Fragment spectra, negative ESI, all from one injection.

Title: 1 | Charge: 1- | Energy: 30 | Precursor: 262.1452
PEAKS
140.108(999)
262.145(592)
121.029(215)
Tentative composition C15H20NO3-. Estimated probability 0.83. RT = 9.9 min.
Peak formulas, by exact mass: 262.145 = C15H20NO3- precursor; 140.108 = C8H14NO-; 121.029 = C7H5O2-

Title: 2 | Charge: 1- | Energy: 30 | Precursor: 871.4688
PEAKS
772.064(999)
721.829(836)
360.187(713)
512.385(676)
Tentative composition C44H71O17-. Much of the strong signal is not assigned to this ion. RT = 10.0 min

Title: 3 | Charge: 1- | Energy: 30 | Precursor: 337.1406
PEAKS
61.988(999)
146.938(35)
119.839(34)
Tentative composition C16H21N2O6-. Estimated probability 0.62. RT = 10.2 min

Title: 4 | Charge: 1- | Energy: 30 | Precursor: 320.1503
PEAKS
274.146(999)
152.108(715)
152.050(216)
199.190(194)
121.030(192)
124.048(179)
Tentative composition C17H22NO5-. RT = 10.2 min

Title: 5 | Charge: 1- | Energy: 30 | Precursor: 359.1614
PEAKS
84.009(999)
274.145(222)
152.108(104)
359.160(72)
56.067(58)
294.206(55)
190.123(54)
Tentative composition C19H23N2O5-. Estimated probability 0.51. RT = 10.2 min.
Peak formulas, by exact mass: 359.160 = C19H23N2O5- precursor; 274.145 = C16H20NO3- (loss of C3H3NO2); 190.123 = C12H16NO-; 152.108 = C9H14NO-; 84.009 = C3H2NO2-

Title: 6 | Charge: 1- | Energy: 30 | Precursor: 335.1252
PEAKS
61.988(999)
Tentative composition C16H19N2O6-. Estimated probability 0.64. RT = 10.4 min

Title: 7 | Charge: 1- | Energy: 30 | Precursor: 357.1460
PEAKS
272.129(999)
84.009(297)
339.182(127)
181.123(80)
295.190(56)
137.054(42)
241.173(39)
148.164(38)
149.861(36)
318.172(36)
Tentative composition C19H21N2O5-. Estimated probability 0.51. RT = 10.4 min.
Peak formulas, by exact mass: 272.129 = C16H18NO3- (loss of C3H3NO2); 181.123 = C11H17O2-; 84.009 = C3H2NO2-

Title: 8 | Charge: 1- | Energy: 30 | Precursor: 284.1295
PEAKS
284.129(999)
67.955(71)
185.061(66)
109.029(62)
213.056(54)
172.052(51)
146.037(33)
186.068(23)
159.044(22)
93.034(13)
Likely formula C17H19NO3 ([M-H]-, ion C17H18NO3-). Estimated probability 0.97. RT = 10.4 min.
Structure candidates for C17H19NO3 [M-H]-, most likely first: 14% O=C(C=CC=CC=Cc1ccc(O)c(O)c1)N1CCCC1 (in silico); 86% other
Peak formulas, by exact mass: 284.129 = C17H18NO3- precursor; 213.056 = C13H9O3- (loss of C4H9N); 186.068 = C12H10O2-•; 185.061 = C12H9O2- (loss of C5H9NO); 172.052 = C11H8O2-•; 159.044 = C10H7O2-; 146.037 = C9H6O2-•; 109.029 = C6H5O2-; 93.034 = C6H5O-

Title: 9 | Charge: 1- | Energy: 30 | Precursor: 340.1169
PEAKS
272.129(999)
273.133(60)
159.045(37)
Likely formula C16H19NO3 ([M-H+HCOONa]-, ion C17H19NNaO5-). Another ion of the same compound would help confirm this. Estimated probability 0.77. RT = 10.4 min.
Peak formulas, by exact mass: 272.129 = C16H18NO3- (loss of CHNaO2)

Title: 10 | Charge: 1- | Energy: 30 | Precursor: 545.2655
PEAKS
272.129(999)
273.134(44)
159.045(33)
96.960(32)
Possibly a dimer of the ion at 272.129. Tentative formulas, best first: C32H37N2O6- 0.62; C24H41N4O8S- 0.37. Top candidate: [M-H]- of C32H38N2O6. RT = 10.4 min

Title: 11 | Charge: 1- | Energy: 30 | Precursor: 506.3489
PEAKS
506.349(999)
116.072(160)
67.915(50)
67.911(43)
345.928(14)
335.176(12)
Tentative composition C29H48NO6-. Likely class: Steroids and steroid derivatives. Estimated probability 0.77. RT = 10.4 min.
Structure candidates for C29H49NO6 [M-H]-, most likely first: 30% Val-CA, CC(C)C(NC(=O)CCC(C)C1CCC2C3C(O)CC4CC(O)CCC4(C)C3CC(O)C12C)C(=O)O; 3% Val-gMCA, CC(C)C(NC(=O)CCC(C)C1CCC2C3C(O)C(O)C4CC(O)CCC4(C)C3CCC12C)C(=O)O (in silico); 67% other
Peak formulas, by exact mass: 506.349 = C29H48NO6- precursor; 116.072 = C5H10NO2-

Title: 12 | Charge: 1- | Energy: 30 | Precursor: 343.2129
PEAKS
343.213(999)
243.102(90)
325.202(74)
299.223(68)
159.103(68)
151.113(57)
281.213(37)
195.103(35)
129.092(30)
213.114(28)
Tentative composition C18H31O6-. Estimated probability 0.86. RT = 10.5 min.
Peak formulas, by exact mass: 343.213 = C18H31O6- precursor; 325.202 = C18H29O5- (loss of H2O); 299.223 = C17H31O4- (loss of CO2); 281.213 = C17H29O3- (loss of CH2O3); 213.114 = C11H17O4-; 195.103 = C11H15O3-; 159.103 = C8H15O3-; 151.113 = C10H15O-; 129.092 = C7H13O2-

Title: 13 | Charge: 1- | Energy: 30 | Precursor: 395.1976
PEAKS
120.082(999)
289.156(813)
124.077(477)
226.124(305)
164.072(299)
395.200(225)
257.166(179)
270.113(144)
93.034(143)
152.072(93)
Likely formula C23H28N2O4 ([M-H]-, ion C23H27N2O4-). Estimated probability 0.71. RT = 10.6 min.
Peak formulas, by exact mass: 395.200 = C23H27N2O4- precursor; 289.156 = C16H21N2O3-; 270.113 = C16H16NO3-; 257.166 = C16H21N2O-; 226.124 = C15H16NO-; 164.072 = C9H10NO2-; 152.072 = C8H10NO2-; 124.077 = C7H10NO-; 120.082 = C8H10N-; 93.034 = C6H5O-

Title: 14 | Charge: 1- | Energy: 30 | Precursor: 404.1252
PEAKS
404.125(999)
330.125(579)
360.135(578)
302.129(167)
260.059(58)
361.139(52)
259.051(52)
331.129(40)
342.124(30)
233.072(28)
Tentative composition C22H18N3O5-. Estimated probability 0.79. RT = 10.8 min.
Peak formulas, by exact mass: 404.125 = C22H18N3O5- precursor; 360.135 = C21H18N3O3- (loss of CO2); 342.124 = C21H16N3O2- (loss of CH2O3); 330.125 = C20H16N3O2- (loss of C2H2O3); 302.129 = C19H16N3O-; 233.072 = C15H9N2O-

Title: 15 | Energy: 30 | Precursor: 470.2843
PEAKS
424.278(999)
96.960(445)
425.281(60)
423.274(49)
Tentative composition C25H41O8-. The selected precursor is its M+1 isotope peak. The spectrum may be mixed. RT = 10.8 min

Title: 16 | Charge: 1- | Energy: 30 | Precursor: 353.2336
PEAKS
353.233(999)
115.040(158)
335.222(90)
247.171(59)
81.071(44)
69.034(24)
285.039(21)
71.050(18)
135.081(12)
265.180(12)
Tentatively the lipid FA 20:3;O3 (C20H34O5, [M-H]-). Estimated probability 0.58. RT = 10.8 min.
Peak formulas, by exact mass: 353.233 = C20H33O5- precursor; 335.222 = C20H31O4- (loss of H2O); 265.180 = C16H25O3- (loss of C4H8O2); 247.171 = C16H23O2-; 135.081 = C9H11O-; 115.040 = C5H7O3-; 81.071 = C6H9-; 71.050 = C4H7O-; 69.034 = C4H5O-

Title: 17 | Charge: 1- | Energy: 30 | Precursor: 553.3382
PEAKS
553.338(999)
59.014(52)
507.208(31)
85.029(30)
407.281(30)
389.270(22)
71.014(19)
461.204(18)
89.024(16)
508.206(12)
Tentative composition C30H49O9-. Estimated probability 0.60. RT = 11.1 min.
Peak formulas, by exact mass: 553.338 = C30H49O9- precursor; 407.281 = C24H39O5-; 389.270 = C24H37O4-; 89.024 = C3H5O3-; 85.029 = C4H5O2-; 71.014 = C3H3O2-; 59.014 = C2H3O2-

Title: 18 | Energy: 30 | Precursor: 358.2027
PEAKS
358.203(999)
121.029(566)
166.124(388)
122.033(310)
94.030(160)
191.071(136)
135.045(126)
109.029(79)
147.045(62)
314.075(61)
Tentative composition C21H28NO4-. Estimated probability 0.61. RT = 11.2 min.
Peak formulas, by exact mass: 358.203 = C21H28NO4- precursor; 191.071 = C11H11O3-; 166.124 = C10H16NO-; 147.045 = C9H7O2-; 135.045 = C8H7O2-; 121.029 = C7H5O2-; 109.029 = C6H5O2-; 94.030 = C5H4NO-

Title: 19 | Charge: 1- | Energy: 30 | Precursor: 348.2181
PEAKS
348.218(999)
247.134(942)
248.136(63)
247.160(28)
Tentative composition C20H30NO4-. Estimated probability 0.68. RT = 11.2 min.
Peak formulas, by exact mass: 348.218 = C20H30NO4- precursor; 247.134 = C15H19O3-

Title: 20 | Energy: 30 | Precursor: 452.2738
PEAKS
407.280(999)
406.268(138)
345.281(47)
Composition C25H39O7-; not identified further. The selected precursor is its M+1 isotope peak. Estimated probability 0.96. RT = 11.3 min

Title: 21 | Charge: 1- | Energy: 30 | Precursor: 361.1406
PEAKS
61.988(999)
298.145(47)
Tentative composition C18H21N2O6-. Estimated probability 0.69. RT = 11.6 min

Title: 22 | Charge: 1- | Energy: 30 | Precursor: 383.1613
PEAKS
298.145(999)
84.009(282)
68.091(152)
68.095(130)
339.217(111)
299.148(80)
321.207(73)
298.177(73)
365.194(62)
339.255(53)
Tentative composition C21H23N2O5-. Estimated probability 0.89. RT = 11.6 min.
Peak formulas, by exact mass: 298.145 = C18H20NO3- (loss of C3H3NO2); 84.009 = C3H2NO2-

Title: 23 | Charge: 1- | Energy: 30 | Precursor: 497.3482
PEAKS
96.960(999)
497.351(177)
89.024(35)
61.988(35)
Tentative composition C28H49O7-. This scan alone may not settle the call. RT = 11.6 min

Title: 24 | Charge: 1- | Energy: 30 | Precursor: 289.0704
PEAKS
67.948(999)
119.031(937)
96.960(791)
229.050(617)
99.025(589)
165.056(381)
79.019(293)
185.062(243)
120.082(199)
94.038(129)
Not annotated. RT = 11.8 min

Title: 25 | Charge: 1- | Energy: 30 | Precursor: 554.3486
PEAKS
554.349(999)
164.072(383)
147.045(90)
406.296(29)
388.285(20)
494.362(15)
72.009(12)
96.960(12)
Likely Phe-CA, CC(CCC(=O)NC(Cc1ccccc1)C(=O)O)C1CCC2C3C(O)CC4CC(O)CCC4(C)C3CC(O)C12C or a close isomer (C33H49NO6, [M-H]-). Likely class: Steroids and steroid derivatives. Estimated probability 0.86. RT = 11.8 min.
Peak formulas, by exact mass: 554.349 = C33H48NO6- precursor; 406.296 = C24H40NO4-; 388.285 = C24H38NO3-; 164.072 = C9H10NO2-; 147.045 = C9H7O2-

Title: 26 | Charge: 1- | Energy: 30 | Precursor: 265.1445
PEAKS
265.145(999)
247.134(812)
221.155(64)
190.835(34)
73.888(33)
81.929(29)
Likely formula C15H22O4 ([M-H]-, ion C15H21O4-). Estimated probability 0.82. RT = 11.9 min.
Structure candidates for C15H22O4 [M-H]-, most likely first: 13% Alkhanol, CC1=C2C3OC(=O)C(C)C3CCC2(C)C(O)CC1O; 5% CC1=C2C3OC(=O)C(C)C3(O)CCC2(C)CCC1O; 4% 1alpha,7alpha-dihydroxyconfertifolin, CC1(C)CCC(O)C2(C)C3=C(C(=O)OC3)C(O)CC12; 78% other
Peak formulas, by exact mass: 265.145 = C15H21O4- precursor; 247.134 = C15H19O3- (loss of H2O)

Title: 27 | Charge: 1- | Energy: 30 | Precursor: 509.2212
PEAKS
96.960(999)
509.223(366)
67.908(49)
Tentative composition C26H37O8S-. Estimated probability 0.51. RT = 11.9 min.
Peak formulas, by exact mass: 509.223 = C26H37O8S- precursor; 96.960 = HO4S-

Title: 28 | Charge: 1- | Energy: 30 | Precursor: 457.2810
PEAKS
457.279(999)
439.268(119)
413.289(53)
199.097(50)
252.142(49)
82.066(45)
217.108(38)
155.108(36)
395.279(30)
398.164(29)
Tentative composition C24H41O8-. Estimated probability 0.69. RT = 11.9 min.
Peak formulas, by exact mass: 457.279 = C24H41O8- precursor; 439.268 = C24H39O7- (loss of H2O); 413.289 = C23H41O6- (loss of CO2); 395.279 = C23H39O5- (loss of CH2O3); 217.108 = C10H17O5-; 199.097 = C10H15O4-; 155.108 = C9H15O2-

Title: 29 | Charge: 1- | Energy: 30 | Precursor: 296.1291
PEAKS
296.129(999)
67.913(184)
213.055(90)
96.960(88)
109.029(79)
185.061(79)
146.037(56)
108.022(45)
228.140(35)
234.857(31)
Tentative composition C18H18NO3-. RT = 11.9 min

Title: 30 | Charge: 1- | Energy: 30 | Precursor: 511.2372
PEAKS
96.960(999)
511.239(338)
Tentative composition C26H39O8S-. Estimated probability 0.51. RT = 11.9 min.
Peak formulas, by exact mass: 511.239 = C26H39O8S- precursor; 96.960 = HO4S-

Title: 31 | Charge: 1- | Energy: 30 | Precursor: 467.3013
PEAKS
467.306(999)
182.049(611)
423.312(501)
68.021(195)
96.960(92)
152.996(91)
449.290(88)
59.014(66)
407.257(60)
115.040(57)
Mass differences fit H2O to 449.290, CO2 to 423.312. RT = 12.0 min

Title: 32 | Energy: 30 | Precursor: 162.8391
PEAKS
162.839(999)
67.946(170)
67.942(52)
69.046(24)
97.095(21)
Reads as inorganic or metal-containing ion. Estimated probability 0.65. RT = 12.0 min

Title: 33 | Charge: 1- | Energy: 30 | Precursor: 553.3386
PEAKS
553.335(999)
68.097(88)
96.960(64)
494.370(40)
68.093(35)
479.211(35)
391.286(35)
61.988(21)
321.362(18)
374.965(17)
Composition C30H49O9-; not identified further. This scan alone may not settle the call. RT = 12.0 min

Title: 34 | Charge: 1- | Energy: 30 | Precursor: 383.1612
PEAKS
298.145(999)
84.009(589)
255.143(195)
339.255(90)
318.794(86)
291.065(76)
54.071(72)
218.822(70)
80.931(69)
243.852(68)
Tentative composition C21H23N2O5-. Estimated probability 0.83. RT = 12.0 min.
Peak formulas, by exact mass: 298.145 = C18H20NO3- (loss of C3H3NO2); 291.065 = C18H11O4- (loss of C3H12N2O); 84.009 = C3H2NO2-

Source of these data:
MS platform: Thermo Scientific Q Exactive Plus
